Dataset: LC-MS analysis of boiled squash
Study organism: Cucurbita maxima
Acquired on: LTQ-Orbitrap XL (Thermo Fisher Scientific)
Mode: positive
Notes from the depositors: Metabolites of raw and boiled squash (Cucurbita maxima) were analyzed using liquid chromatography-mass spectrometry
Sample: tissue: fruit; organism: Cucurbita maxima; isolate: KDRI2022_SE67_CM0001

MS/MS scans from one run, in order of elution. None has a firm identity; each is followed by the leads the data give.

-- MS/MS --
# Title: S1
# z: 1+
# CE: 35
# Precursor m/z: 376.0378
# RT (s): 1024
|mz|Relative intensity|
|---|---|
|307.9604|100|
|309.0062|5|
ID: Best ion formula, uncertain: C15H17Cl3N3O2+. A better scan would help confirm this. Some main peaks are unassigned, so the spectrum may be mixed.

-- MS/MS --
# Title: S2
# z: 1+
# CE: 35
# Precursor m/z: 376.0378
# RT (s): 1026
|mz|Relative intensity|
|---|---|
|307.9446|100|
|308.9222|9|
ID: Best ion formula, uncertain: C15H17Cl3N3O2+. A better scan would help confirm this. Some main peaks are unassigned, so the spectrum may be mixed.

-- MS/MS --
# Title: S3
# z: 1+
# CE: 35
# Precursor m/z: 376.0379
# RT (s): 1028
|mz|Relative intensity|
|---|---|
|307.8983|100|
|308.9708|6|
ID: Best ion formula, uncertain: C15H17Cl3N3O2+. A better scan would help confirm this. Some main peaks are unassigned, so the spectrum may be mixed.

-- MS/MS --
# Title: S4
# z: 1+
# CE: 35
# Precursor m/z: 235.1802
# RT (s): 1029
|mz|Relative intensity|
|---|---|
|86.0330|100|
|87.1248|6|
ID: Best ion formula, uncertain: C14H23N2O+. Some main peaks are unassigned, so the spectrum may be mixed.

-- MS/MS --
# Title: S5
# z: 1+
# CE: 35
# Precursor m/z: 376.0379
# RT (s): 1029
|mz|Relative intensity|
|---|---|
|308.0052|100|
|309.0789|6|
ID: Best ion formula, uncertain: C15H17Cl3N3O2+. Some main peaks are unassigned, so the spectrum may be mixed.

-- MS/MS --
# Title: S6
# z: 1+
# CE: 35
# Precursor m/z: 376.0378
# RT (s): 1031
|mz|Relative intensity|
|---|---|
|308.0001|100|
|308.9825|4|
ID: Likely Prochloraz, CCCN(CCOc1c(Cl)cc(Cl)cc1Cl)C(=O)n1ccnc1 (C15H16Cl3N3O2, [M+H]+).
Chance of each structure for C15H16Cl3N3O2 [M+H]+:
  Prochloraz, CCCN(CCOc1c(Cl)cc(Cl)cc1Cl)C(=O)n1ccnc1: 85%
  something else: 15%

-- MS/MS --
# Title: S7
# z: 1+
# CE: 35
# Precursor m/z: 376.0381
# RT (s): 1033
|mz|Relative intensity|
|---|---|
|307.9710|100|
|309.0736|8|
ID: Best ion formula, uncertain: C15H17Cl3N3O2+. A better scan would help confirm this. Some main peaks are unassigned, so the spectrum may be mixed.

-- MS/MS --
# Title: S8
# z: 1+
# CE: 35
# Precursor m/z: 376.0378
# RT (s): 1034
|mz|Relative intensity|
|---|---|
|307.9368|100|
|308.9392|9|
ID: The ion is C15H17Cl3N3O2+. A better scan would help confirm this. Some main peaks are unassigned, so the spectrum may be mixed.
